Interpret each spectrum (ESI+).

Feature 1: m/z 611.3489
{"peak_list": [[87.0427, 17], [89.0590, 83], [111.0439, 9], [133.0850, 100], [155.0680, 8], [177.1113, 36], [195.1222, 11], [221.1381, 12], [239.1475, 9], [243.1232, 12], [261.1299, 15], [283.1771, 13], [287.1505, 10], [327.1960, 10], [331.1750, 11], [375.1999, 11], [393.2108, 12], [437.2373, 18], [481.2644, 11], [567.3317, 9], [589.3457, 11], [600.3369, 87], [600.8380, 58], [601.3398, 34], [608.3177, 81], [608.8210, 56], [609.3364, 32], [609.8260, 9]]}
Ion formula probably C34H52NaO8+. A better scan would help confirm this. It comes off at 210 s.

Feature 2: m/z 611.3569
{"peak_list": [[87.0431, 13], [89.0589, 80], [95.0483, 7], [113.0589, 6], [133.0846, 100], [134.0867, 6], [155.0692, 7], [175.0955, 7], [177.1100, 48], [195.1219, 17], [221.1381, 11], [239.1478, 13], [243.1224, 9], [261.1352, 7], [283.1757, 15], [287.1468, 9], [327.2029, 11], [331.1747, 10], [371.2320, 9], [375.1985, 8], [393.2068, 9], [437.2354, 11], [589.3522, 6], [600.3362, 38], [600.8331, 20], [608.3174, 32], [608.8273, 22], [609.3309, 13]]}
Ion formula probably C34H52NaO8+. A better scan would help confirm this. It comes off at 211 s.

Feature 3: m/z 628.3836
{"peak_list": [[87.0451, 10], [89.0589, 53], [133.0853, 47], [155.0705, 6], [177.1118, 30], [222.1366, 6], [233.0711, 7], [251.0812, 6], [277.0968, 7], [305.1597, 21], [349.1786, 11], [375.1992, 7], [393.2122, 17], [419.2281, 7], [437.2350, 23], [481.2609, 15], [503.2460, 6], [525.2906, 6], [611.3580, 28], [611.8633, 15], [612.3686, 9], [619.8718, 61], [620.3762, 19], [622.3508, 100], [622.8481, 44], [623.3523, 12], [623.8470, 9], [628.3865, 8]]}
Neutral losses: NH3 to 611.3580. Fragments with one fitting formula: 89.0589 C4H9O2+. Often a marker: 89.0589 (polyethylene glycol unit); isomers are possible. No confident formula. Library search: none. It comes off at 211 s.

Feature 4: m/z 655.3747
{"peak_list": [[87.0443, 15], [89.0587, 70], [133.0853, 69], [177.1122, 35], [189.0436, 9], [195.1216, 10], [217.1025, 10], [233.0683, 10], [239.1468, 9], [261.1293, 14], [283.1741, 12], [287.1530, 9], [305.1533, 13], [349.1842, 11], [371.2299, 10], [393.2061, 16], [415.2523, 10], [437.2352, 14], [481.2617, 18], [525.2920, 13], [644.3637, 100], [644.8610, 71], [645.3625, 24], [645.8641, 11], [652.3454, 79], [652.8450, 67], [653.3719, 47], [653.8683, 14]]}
Fragments with one fitting formula: 89.0587 C4H9O2+, 87.0443 C4H7O2+. Often a marker: 89.0587 (polyethylene glycol unit); isomers are possible. No confident formula. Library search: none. It comes off at 212 s.

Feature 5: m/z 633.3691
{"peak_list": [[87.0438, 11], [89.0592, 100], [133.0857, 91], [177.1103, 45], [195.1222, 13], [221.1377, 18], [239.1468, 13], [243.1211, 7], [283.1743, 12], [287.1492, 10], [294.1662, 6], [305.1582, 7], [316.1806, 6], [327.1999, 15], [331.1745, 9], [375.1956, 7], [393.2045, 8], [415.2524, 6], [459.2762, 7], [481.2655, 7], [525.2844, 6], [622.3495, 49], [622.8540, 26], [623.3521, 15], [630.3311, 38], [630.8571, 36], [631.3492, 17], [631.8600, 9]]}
Tentatively COC(=O)CCOCCOCCOCCOCCOCCOCCOCCOCCOCCOCCOCCOCCO (C28H56O15, [M+H]+). A better scan would help confirm this. It comes off at 213 s.
Chance of each structure for C28H56O15 [M+H]+: COC(=O)CCOCCOCCOCCOCCOCCOCCOCCOCCOCCOCCOCCOCCO, p=0.62; other, p=0.38

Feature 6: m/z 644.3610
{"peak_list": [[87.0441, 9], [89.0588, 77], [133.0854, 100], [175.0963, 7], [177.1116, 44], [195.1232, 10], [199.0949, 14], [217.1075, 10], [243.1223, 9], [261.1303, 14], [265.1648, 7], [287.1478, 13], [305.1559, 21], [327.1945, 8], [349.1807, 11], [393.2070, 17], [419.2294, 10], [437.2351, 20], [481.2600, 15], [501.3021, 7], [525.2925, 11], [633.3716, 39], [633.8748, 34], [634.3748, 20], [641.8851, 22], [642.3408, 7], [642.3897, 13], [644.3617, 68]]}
Fragments with one fitting formula: 89.0588 C4H9O2+, 87.0441 C4H7O2+. Often a marker: 89.0588 (polyethylene glycol unit); isomers are possible. No confident formula. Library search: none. It comes off at 213 s.

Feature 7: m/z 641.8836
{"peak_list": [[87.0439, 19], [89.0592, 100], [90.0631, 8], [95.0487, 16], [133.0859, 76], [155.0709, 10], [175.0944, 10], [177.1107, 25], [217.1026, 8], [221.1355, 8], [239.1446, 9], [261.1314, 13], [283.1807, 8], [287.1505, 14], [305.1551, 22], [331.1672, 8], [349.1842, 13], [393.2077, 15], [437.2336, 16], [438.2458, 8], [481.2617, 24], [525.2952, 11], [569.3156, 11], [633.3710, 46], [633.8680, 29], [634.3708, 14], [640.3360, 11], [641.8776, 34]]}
Fragments with one fitting formula: 89.0592 C4H9O2+, 87.0439 C4H7O2+. Often a marker: 89.0592 (polyethylene glycol unit); isomers are possible. No confident formula. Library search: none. It comes off at 213 s.

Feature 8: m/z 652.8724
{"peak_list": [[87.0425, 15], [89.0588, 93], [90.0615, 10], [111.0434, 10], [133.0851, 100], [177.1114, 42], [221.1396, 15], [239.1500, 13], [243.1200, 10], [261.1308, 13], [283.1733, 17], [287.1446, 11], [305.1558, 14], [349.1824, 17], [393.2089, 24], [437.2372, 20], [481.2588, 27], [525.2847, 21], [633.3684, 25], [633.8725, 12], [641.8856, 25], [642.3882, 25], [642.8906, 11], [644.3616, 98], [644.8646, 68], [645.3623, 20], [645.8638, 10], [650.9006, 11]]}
Fragments with one fitting formula: 89.0588 C4H9O2+, 87.0425 C4H7O2+. Often a marker: 89.0588 (polyethylene glycol unit); isomers are possible. No confident formula. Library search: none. It comes off at 214 s.

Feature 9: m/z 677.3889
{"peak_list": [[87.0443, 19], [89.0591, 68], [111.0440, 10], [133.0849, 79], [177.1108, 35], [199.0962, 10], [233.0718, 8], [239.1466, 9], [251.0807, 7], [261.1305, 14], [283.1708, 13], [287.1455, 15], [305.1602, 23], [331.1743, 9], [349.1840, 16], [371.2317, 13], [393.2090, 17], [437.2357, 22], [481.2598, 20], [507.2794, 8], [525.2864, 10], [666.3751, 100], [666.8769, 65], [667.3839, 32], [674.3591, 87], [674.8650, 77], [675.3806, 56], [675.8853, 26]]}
Ion formula probably C30H61O16+. A better scan would help confirm this. It comes off at 214 s.

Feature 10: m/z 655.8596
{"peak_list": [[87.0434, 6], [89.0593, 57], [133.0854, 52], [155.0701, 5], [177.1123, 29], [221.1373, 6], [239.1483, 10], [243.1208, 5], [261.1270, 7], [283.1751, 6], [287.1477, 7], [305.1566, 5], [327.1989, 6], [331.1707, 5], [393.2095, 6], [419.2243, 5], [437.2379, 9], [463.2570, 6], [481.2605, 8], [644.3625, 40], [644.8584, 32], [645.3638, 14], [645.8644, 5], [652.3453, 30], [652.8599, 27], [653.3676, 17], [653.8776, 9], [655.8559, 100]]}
Fragments with one fitting formula: 89.0593 C4H9O2+, 87.0434 C4H7O2+. Often a marker: 89.0593 (polyethylene glycol unit); isomers are possible. No confident formula. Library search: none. It comes off at 214 s.

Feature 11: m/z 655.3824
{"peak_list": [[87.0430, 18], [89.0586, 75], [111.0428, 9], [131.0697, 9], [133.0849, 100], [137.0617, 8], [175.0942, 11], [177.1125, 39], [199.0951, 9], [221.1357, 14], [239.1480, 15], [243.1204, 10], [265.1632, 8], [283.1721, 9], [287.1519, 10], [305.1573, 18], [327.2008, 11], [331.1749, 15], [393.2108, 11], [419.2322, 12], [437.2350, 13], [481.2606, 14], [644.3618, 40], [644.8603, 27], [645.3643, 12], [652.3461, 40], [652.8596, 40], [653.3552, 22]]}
Fragments with one fitting formula: 89.0586 C4H9O2+, 87.0430 C4H7O2+. Often a marker: 89.0586 (polyethylene glycol unit); isomers are possible. No confident formula. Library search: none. It comes off at 214 s.

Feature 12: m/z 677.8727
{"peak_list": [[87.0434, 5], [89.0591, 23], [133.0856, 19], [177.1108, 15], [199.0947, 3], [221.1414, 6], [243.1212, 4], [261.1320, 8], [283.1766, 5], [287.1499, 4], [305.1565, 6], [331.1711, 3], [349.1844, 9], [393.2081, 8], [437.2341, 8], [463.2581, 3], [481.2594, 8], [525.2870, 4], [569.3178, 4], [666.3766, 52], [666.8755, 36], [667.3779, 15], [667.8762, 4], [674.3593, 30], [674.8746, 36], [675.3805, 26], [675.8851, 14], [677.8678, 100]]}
Fragments with one fitting formula: 89.0591 C4H9O2+, 87.0434 C4H7O2+. Often a marker: 89.0591 (polyethylene glycol unit); isomers are possible. No confident formula. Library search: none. It comes off at 215 s.

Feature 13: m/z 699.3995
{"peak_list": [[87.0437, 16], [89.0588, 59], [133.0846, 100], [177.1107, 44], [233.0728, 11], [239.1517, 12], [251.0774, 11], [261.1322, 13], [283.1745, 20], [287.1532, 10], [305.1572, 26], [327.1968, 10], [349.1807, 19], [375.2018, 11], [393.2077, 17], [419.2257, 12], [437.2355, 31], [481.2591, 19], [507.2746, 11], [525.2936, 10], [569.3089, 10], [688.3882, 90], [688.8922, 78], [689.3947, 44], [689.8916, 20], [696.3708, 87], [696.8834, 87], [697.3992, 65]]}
Fragments with one fitting formula: 89.0588 C4H9O2+, 87.0437 C4H7O2+. Often a marker: 89.0588 (polyethylene glycol unit); isomers are possible. No confident formula. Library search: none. It comes off at 215 s.

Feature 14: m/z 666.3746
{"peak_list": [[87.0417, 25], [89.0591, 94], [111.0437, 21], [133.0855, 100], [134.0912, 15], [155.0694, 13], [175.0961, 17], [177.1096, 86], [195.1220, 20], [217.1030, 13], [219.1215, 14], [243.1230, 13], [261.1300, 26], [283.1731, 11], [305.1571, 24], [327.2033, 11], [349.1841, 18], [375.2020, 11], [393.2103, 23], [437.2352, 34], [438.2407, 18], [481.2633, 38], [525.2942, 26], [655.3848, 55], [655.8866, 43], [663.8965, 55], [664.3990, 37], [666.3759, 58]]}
Fragments with one fitting formula: 89.0591 C4H9O2+. Often a marker: 89.0591 (polyethylene glycol unit); isomers are possible. No confident formula. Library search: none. It comes off at 216 s.

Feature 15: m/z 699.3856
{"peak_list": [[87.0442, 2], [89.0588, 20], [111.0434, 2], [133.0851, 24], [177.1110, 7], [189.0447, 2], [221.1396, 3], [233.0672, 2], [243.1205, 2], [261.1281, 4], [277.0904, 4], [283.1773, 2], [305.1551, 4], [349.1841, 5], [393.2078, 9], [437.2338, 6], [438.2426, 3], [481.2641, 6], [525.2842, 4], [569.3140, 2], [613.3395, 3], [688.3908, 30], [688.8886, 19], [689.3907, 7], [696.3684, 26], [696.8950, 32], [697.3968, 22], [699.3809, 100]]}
Fragments with one fitting formula: 89.0588 C4H9O2+, 87.0442 C4H7O2+. Often a marker: 89.0588 (polyethylene glycol unit); isomers are possible. No confident formula. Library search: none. It comes off at 216 s.

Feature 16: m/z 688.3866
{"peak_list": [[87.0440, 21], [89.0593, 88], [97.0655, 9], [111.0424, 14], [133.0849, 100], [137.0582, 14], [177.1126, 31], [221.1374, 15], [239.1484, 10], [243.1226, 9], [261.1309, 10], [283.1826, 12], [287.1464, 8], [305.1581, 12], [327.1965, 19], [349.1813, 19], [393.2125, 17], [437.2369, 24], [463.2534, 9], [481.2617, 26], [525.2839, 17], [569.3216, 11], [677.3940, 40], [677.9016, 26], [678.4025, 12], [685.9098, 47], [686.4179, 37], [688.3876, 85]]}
Fragments with one fitting formula: 97.0655 C6H9O+, 89.0593 C4H9O2+, 87.0440 C4H7O2+. Often a marker: 89.0593 (polyethylene glycol unit); isomers are possible. No confident formula. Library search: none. It comes off at 216 s.

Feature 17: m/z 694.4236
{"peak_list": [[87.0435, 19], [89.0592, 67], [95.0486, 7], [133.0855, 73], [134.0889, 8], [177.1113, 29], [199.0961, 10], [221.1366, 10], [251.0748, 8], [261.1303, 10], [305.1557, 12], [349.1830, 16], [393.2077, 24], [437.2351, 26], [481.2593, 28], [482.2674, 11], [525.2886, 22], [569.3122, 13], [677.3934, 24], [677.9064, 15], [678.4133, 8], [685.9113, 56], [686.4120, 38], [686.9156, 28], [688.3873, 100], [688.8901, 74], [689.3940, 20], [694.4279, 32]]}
Neutral losses: NH3 to 677.3934. Ion formula probably C30H64NO16+. A better scan would help confirm this. Much of the strong signal is not assigned to this ion. It comes off at 216 s.

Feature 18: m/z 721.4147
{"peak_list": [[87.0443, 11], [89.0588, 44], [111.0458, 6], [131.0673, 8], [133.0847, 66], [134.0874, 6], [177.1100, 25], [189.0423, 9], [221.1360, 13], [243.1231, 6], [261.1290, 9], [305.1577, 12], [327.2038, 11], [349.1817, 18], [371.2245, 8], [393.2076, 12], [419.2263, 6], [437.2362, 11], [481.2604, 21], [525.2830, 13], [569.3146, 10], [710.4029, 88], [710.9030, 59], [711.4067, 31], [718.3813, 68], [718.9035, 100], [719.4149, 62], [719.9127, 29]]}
Fragments with one fitting formula: 89.0588 C4H9O2+, 87.0443 C4H7O2+. Often a marker: 89.0588 (polyethylene glycol unit); isomers are possible. No confident formula. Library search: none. It comes off at 217 s.

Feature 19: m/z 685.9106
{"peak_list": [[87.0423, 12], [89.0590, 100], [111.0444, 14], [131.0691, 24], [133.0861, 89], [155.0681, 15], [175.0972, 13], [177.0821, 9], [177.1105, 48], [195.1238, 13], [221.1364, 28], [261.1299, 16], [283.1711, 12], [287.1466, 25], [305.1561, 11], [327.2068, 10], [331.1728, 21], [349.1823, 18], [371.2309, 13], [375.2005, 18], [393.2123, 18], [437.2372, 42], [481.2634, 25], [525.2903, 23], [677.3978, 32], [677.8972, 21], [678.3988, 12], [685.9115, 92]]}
Fragments with one fitting formula: 111.0444 C6H7O2+, 89.0590 C4H9O2+, 87.0423 C4H7O2+. Often a marker: 89.0590 (polyethylene glycol unit); isomers are possible. No confident formula. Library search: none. It comes off at 217 s.

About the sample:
Organism or sample type: Homo sapiens
Acquired on: maXis
Study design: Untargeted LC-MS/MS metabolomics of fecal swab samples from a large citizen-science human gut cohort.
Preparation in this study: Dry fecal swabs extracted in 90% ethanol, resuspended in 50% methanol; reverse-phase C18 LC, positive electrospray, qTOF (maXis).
Material: feces
Extract: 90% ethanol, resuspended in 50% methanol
Clinical group: unhealthy (not otherwise specified)
Study: AmericanGut3K dataset
